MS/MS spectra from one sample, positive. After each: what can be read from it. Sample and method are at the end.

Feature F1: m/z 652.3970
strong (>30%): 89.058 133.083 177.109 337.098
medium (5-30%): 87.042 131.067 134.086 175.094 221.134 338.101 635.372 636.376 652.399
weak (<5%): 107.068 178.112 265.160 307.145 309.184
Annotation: Precursor loses NH3 to 635.372. Small ions: 87.042 C4H7O2+. Formula: undetermined. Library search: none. Observed at 3.5 min.

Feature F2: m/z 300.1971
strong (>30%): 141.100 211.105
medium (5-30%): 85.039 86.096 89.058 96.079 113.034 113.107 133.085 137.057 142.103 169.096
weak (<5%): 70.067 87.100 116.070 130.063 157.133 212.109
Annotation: Small ions: 113.107 C6H13N2+, 86.096 C5H12N+, 85.039 C3H5N2O+. Formula: undetermined. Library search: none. Observed at 2.1 min.

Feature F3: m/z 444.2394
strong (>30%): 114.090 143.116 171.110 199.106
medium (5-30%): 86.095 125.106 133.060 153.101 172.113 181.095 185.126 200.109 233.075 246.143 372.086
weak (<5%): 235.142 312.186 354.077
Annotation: Ion C19H34N5O7+, likely [M+H]+ of C19H33N5O7; structure open. Observed at 2.2 min.
Fragment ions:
246.143 C10H20N3O4+ (C9H14N2O3 lost)
233.075 C8H13N2O6+
181.095 C4H13N4O4+
133.060 C4H9N2O3+
125.106 C7H13N2+
86.095 C5H12N+

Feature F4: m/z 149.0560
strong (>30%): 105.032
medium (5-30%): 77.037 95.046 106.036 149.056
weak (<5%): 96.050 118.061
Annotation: Tentative formulas, best first: C4H9N2O4+ (70% of fragment height). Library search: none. Observed at 4.0 min.

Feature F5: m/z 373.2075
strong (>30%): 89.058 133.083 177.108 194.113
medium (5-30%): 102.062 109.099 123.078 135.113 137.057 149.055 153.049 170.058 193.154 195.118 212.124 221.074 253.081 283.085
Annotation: Formula: undetermined. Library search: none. Observed at 3.6 min.

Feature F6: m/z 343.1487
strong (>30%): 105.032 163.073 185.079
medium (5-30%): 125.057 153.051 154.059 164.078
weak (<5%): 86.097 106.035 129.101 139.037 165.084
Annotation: Tentative formulas, best first: C13H24N2NaO7+ (93% of fragment height). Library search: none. Observed at 2.5 min.

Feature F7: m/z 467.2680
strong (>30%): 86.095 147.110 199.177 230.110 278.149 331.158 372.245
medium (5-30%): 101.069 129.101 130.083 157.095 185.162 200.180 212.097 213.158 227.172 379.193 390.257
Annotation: Small ions: 101.069 C4H9N2O+, 86.095 C5H12N+. Possible markers: 86.095 (leucine or isoleucine immonium). Formula: undetermined. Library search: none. Observed at 2.9 min.

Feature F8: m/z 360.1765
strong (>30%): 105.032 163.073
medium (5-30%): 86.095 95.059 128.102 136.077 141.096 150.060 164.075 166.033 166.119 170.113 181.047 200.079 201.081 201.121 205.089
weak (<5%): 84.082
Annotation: Tentative composition C20H26NO5+. A better scan would help confirm this. Some main peaks are unassigned, so the spectrum may be mixed. Observed at 2.8 min.

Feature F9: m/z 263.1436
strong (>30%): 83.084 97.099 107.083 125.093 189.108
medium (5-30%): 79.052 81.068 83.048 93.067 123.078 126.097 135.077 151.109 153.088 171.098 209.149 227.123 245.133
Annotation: Precursor loses H2O to 245.133, 2 H2O to 227.123. Formula: undetermined. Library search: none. Observed at 3.4 min.

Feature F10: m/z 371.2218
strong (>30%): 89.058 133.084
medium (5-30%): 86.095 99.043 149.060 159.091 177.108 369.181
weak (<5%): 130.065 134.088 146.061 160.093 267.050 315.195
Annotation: Small ions: 89.058 C4H9O2+, 86.095 C5H12N+. Possible markers: 89.058 (polyethylene glycol unit). Formula: undetermined. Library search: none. Observed at 2.8 min.

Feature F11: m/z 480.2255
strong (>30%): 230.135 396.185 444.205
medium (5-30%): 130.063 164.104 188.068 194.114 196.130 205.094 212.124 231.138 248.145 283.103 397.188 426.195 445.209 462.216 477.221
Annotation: Precursor loses 2 H2O to 444.205, 3 H2O to 426.195. Tentative formulas, best first: C21H38NO9S+ (96% of fragment height). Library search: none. Observed at 2.9 min.

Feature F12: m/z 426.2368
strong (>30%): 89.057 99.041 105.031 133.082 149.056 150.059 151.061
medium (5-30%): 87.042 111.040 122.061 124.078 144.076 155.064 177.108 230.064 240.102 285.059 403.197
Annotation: Small ions: 124.078 C7H10NO+, 87.042 C4H7O2+. Formula: undetermined. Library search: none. Observed at 3.7 min.

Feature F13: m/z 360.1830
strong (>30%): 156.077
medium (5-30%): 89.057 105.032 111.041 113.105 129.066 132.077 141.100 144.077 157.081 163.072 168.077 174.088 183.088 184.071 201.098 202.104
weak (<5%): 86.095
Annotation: Tentative composition C20H26NO5+. A better scan would help confirm this. Observed at 3.5 min.

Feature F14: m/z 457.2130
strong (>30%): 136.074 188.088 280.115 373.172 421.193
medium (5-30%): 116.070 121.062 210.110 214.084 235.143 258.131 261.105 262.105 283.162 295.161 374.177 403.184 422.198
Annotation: Tentative composition C21H33N2O9+. A better scan would help confirm this. Observed at 2.2 min.
Fragment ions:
421.193 C21H29N2O7+ (2 H2O lost)
258.131 C12H20NO5+ (C9H13NO4 lost)
235.143 C13H19N2O2+
121.062 C3H9N2O3+
116.070 C5H10NO2+

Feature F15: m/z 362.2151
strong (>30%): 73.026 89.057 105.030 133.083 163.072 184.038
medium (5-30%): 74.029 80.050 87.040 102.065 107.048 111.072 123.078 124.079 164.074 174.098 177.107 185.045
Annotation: Small ions: 102.065 C3H8N3O+. Formula: undetermined. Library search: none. Observed at 3.6 min.

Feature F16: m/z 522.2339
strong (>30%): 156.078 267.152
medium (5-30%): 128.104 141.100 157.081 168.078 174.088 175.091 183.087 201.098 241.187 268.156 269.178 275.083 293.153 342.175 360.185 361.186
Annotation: Precursor loses C6H10O5 to 360.185, C6H12O6 to 342.175. Formula: undetermined. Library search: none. Observed at 3.4 min.

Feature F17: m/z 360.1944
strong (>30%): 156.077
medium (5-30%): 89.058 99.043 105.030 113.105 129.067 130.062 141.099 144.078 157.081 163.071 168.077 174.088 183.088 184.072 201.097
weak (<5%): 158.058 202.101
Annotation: Tentative composition C19H26N3O4+. Observed at 3.5 min.
Fragment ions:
184.072 C7H10N3O3+ (C12H16O lost)
174.088 C6H12N3O3+ (C13H14O lost)
168.077 C7H10N3O2+ (C12H16O2 lost)
163.071 C5H11N2O4+ (C14H15N lost)
156.077 C6H10N3O2+
144.078 C5H10N3O2+
130.062 C4H8N3O2+
129.067 C5H9N2O2+
105.030 C2H5N2O3+
Candidates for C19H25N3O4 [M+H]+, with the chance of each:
CCC(C)C(NC(=O)C1Cc2c([nH]c3ccccc23)C(CO)N1)C(=O)O (in silico) (8%)
CC(C)CC(NC(=O)C1Cc2c([nH]c3ccccc23)C(CO)N1)C(=O)O (in silico) (6%)
something else (86%)

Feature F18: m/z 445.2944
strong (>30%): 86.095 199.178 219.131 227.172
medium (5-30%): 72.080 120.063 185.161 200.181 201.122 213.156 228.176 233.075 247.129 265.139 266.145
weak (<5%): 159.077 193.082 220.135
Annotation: Small ions: 86.095 C5H12N+, 72.080 C4H10N+. Possible markers: 86.095 (leucine or isoleucine immonium). Formula: undetermined. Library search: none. Observed at 2.9 min.

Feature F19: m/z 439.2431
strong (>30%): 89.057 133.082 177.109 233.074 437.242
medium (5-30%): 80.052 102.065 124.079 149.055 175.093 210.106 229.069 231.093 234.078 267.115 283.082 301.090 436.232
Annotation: Small ions: 102.065 C3H8N3O+. Formula: undetermined. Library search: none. Observed at 3.8 min.

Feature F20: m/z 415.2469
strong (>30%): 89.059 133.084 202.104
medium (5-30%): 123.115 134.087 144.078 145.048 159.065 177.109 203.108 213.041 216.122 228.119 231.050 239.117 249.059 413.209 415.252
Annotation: Small ions: 89.059 C4H9O2+. Possible markers: 89.059 (polyethylene glycol unit). Formula: undetermined. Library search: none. Observed at 3.0 min.

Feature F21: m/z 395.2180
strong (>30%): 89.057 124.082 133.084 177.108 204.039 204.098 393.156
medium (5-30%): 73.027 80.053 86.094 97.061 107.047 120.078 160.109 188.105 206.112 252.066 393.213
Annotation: Small ions: 73.027 C3H5O2+. Formula: undetermined. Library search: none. Observed at 3.7 min.

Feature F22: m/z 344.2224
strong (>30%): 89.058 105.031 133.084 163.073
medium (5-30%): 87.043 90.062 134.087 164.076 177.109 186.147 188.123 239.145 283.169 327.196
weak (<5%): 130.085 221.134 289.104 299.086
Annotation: Tentative composition C18H34NO3S+. Another ion of the same compound would help confirm this. Some main peaks are unassigned, so the spectrum may be mixed. Observed at 2.6 min.

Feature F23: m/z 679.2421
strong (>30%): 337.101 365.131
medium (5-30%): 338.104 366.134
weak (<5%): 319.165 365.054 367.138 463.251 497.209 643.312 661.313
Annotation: Tentative formulas, best first: C29H43O18+ (87% of fragment height); C36H39O13+ (87% of fragment height). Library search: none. Observed at 2.3 min.

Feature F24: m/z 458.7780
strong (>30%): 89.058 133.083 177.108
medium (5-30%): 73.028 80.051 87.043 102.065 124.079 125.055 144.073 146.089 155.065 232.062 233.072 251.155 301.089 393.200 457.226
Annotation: Small ions: 102.065 C3H8N3O+, 87.043 C4H7O2+, 80.051 C5H6N+, 73.028 C3H5O2+. Formula: undetermined. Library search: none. Observed at 3.8 min.

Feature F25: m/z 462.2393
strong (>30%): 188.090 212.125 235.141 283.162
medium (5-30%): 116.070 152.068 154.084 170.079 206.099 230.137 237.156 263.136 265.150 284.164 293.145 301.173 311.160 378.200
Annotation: Tentative composition C20H36N3O9+. A better scan would help confirm this. Observed at 2.1 min.
Fragment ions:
311.160 C15H23N2O5+ (C5H13NO4 lost)
301.173 C14H25N2O5+ (C6H11NO4 lost)
230.137 C11H20NO4+
212.125 C6H18N3O5+
206.099 C15H12N+
170.079 C3H12N3O5+
154.084 C3H12N3O4+
152.068 C3H10N3O4+
116.070 C5H10NO2+

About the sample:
Species: Homo sapiens
Acquired on: maXis
Preparation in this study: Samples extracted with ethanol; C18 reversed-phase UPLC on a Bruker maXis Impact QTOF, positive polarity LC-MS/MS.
Method: C18 RP-UPLC maXis Impact positive mode
Material: feces
Clinical group: healthy late preterm infant
